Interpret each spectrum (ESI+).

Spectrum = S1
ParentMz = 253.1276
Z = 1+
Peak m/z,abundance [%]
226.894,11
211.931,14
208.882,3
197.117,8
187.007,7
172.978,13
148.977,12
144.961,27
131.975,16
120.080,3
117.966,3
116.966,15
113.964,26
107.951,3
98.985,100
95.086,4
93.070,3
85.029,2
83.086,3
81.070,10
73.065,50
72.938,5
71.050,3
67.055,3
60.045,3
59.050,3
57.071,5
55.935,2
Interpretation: Tentative composition C10H21O7+. The call may need more than this one scan. Much of the strong signal is not assigned to this ion. RT 2.6 min.

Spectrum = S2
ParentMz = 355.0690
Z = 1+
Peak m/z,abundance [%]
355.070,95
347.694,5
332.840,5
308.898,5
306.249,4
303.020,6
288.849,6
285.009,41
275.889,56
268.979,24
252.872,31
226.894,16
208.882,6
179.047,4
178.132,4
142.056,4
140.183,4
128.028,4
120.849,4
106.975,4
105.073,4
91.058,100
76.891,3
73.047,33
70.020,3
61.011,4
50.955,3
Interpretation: Likely siloxane background ion. A better scan would help confirm this. RT 2.4 min.

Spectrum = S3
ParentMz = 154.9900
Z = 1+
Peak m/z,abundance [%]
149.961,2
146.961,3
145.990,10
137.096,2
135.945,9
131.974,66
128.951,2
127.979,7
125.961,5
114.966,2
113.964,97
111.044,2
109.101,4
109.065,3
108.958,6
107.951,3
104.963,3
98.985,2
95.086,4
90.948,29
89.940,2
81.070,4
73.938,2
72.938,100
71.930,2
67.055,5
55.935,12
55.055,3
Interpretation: Likely inorganic or metal-containing ion. RT 2.7 min.

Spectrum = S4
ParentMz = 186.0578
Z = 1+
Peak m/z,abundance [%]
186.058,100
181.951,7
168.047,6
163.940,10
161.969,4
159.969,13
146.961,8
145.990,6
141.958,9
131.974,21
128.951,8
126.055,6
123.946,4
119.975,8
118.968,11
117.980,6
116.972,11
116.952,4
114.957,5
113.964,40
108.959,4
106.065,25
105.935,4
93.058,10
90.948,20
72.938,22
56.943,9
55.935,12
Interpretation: Tentative composition C8H12NO2S+. The call may need more than this one scan. RT 2.4 min.

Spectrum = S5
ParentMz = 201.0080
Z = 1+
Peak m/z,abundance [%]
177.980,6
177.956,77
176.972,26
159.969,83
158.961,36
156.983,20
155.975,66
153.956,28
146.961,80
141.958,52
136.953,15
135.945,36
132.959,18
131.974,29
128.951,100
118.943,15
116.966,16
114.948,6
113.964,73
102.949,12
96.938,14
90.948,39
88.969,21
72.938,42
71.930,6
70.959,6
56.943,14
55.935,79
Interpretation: Likely inorganic or metal-containing ion. RT 2.4 min.

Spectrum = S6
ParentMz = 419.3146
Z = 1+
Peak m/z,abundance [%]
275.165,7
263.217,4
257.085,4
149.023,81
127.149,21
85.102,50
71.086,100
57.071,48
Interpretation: Likely formula C26H42O4 ([M+H]+, ion C26H43O4+). RT 2.3 min.
Structure candidates for C26H42O4 [M+H]+, most likely first: Diisononyl phthalate, CC(C)CCCCCCOC(=O)c1ccccc1C(=O)OCCCCCCC(C)C (0.30) | Bis(3,5,5-trimethylhexyl) phthalate, CC(CCOC(=O)c1ccccc1C(=O)OCCC(C)CC(C)(C)C)CC(C)(C)C (0.05) | bis(2,4-dimethylheptyl) benzene-1,2-dicarboxylate, CCCC(C)CC(C)COC(=O)c1ccccc1C(=O)OCC(C)CC(C)CCC (0.03) | other (0.62)
Peaks: 57.071 C4H9+ | 71.086 C5H11+ | 85.102 C6H13+ | 127.149 C9H19+ | 149.023 C8H5O3+ | 275.165 C17H23O3+

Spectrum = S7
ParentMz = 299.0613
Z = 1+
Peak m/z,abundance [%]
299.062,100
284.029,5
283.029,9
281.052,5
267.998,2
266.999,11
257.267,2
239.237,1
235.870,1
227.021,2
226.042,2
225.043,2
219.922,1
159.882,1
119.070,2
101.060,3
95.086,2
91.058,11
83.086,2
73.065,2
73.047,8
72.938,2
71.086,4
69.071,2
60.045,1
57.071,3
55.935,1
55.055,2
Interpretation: Reads as iron adduct ion (FeC9H23O5S+). RT 2.5 min.

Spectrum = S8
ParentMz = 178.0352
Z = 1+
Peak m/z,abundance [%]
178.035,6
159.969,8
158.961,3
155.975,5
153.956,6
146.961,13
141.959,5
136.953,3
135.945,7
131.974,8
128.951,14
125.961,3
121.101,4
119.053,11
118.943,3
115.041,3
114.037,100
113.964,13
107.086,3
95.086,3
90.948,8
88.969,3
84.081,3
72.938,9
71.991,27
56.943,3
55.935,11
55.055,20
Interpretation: Likely sulforaphane, C[S+]([O-])CCCCN=C=S (C6H11NOS2, [M+H]+). RT 2.2 min.
Structure candidates for C6H11NOS2 [M+H]+, most likely first: sulforaphane, C[S+]([O-])CCCCN=C=S (0.75) | other (0.25)
Peaks: 55.055 C4H7+ | 71.991 C2H2NS+ | 114.037 C5H8NS+ (*CCCCN=C=S) | 119.053 C5H11OS+ (*CCCC[S+](C)[O-]) | 178.035 C6H12NOS2+ (precursor)

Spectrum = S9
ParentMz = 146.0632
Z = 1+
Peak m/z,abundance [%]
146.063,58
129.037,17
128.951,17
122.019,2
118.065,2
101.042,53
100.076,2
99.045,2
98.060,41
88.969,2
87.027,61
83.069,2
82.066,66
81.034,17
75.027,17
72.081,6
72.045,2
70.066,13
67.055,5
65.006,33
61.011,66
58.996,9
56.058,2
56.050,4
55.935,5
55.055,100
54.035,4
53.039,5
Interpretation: Tentatively 5-methylsulfinylpentyl nitrile, C[S+]([O-])CCCCC#N (C6H11NOS, [M+H]+). Likely class: Sulfoxides. RT 2.2 min.
Structure candidates for C6H11NOS [M+H]+, most likely first: 5-methylsulfinylpentyl nitrile, C[S+]([O-])CCCCC#N (0.66) | other (0.34)
Peaks: 53.039 C4H5+ (loss of C2H7NOS) | 55.055 C4H7+ (loss of C2H5NOS) | 58.996 C2H3S+ (loss of C4H9NO) | 61.011 C2H5S+ (loss of C4H7NO) | 65.006 CH5OS+ (loss of C5H7N) | 67.055 C5H7+ (loss of CH5NOS) | 70.066 C4H8N+ (loss of C2H4OS) | 72.081 C4H10N+ (loss of C2H2OS) | 75.027 C3H7S+ (loss of C3H5NO) | 81.034 C5H5O+ (loss of CH7NS) | 82.066 C5H8N+ (loss of CH4OS) | 87.027 C4H7S+ (loss of C2H5NO) | 98.060 C5H8NO+ (loss of CH4S) | 101.042 C5H9S+ (loss of CH3NO) | 129.037 C6H9OS+ (loss of NH3) | 146.063 C6H12NOS+ (precursor)

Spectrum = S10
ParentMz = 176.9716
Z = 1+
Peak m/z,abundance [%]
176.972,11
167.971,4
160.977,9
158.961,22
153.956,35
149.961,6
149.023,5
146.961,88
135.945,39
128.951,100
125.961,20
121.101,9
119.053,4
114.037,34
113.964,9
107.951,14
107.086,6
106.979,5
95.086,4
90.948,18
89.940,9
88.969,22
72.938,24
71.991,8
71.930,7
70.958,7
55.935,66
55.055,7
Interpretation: Likely inorganic or metal-containing ion. RT 2.5 min.

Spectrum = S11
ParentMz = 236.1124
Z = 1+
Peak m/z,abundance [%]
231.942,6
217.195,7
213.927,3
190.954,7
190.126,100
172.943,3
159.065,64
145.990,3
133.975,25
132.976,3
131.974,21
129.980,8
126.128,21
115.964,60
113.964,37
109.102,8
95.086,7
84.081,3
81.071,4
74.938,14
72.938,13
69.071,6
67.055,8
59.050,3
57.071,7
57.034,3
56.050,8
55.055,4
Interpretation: The ion is C9H18NO6+. A better scan would help confirm this. Much of the strong signal is not assigned to this ion. RT 2.3 min.

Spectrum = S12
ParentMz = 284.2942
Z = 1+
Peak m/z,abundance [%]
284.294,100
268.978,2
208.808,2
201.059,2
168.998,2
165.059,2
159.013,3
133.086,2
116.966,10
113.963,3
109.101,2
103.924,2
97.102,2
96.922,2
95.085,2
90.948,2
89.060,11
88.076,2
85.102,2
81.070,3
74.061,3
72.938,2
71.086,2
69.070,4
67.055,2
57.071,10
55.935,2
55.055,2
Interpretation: Likely formula C18H37NO ([M+H]+, ion C18H38NO+). RT 2.4 min.

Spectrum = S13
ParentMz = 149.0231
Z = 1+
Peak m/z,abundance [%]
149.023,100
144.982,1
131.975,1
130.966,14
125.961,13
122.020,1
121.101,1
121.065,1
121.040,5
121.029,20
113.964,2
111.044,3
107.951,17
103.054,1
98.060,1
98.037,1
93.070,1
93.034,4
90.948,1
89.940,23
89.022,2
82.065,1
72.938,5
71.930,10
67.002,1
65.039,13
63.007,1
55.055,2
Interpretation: Likely inorganic or metal-containing ion. RT 2.4 min.

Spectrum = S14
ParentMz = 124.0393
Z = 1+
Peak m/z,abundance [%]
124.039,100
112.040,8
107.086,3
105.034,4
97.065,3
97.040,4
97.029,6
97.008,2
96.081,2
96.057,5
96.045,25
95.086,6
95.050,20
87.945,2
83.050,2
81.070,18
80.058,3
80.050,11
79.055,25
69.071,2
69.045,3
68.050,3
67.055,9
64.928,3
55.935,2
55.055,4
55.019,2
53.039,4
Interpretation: Tentative composition C6H6NO2+. The call may need more than this one scan. RT 2.4 min.

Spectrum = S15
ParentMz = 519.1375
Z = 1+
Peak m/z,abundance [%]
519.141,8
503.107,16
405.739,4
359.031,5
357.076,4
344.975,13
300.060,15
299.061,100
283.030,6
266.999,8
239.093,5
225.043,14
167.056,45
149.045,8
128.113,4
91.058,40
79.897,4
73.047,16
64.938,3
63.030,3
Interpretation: Likely siloxane background ion. RT 2.3 min.

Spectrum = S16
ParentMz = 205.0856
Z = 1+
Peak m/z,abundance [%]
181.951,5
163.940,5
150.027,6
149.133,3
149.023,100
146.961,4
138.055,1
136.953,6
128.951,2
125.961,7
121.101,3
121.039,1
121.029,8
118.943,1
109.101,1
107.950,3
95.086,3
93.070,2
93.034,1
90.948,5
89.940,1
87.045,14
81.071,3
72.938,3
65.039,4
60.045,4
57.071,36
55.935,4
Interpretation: [M+H-H2O]+ of C12H14O4; probably Monobutyl phthalate, CCCCOC(=O)c1ccccc1C(=O)O or a near isomer. RT 2.2 min.
Structure candidates for C12H14O4 [M+H-H2O]+, most likely first: Monobutyl phthalate, CCCCOC(=O)c1ccccc1C(=O)O (0.33) | other (0.67)
Peaks: 57.071 C4H9+ | 87.045 C4H7O2+ | 121.029 C7H5O2+ (loss of C5H8O) | 149.023 C8H5O3+ (loss of C4H8)

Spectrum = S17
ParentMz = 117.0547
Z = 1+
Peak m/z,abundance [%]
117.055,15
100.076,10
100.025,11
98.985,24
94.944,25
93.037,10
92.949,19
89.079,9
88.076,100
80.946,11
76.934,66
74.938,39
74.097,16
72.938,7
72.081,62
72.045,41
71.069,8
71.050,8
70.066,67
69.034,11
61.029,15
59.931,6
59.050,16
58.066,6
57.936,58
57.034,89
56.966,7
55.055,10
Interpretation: Mass differences fit C2H4O2 to 57.034. By mass alone: 72.045 C3H6NO+, 71.050 C4H7O+, 69.034 C4H5O+. No formula scored well. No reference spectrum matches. RT 2.5 min.

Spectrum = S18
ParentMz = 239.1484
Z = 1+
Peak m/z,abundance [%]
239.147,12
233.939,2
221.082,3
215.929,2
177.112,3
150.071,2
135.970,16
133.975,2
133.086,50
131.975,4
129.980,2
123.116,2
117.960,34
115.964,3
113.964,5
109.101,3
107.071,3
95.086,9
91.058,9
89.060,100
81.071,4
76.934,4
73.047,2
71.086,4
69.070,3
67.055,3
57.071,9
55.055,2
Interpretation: Tentatively pentaethylene glycol, OCCOCCOCCOCCOCCO or a related isomer (C10H22O6, [M+H]+). RT 2.3 min.
Structure candidates for C10H22O6 [M+H]+, most likely first: pentaethylene glycol, OCCOCCOCCOCCOCCO (0.45) | other (0.55)
Peaks: 57.071 C4H9+ | 81.071 C6H9+ | 89.060 C4H9O2+ | 95.086 C7H11+ | 133.086 C6H13O3+ | 239.147 C10H23O6+ (precursor)

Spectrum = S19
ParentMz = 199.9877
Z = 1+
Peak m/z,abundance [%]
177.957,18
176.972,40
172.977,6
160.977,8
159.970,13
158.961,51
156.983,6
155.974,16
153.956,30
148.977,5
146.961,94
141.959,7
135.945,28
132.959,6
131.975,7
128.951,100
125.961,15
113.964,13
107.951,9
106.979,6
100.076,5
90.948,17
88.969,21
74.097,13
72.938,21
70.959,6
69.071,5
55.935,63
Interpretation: Likely inorganic or metal-containing ion. RT 2.5 min.

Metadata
Study design: Arabidopsis Col-0 plants were locally inoculated with avirulent or virulent Pseudomonas syringae, or MgCl2 as control, to induce systemic acquired resistance. Metabolomics of local infected leaves and uninfected distal leaves was compared.
Run type: pooled QC
Title: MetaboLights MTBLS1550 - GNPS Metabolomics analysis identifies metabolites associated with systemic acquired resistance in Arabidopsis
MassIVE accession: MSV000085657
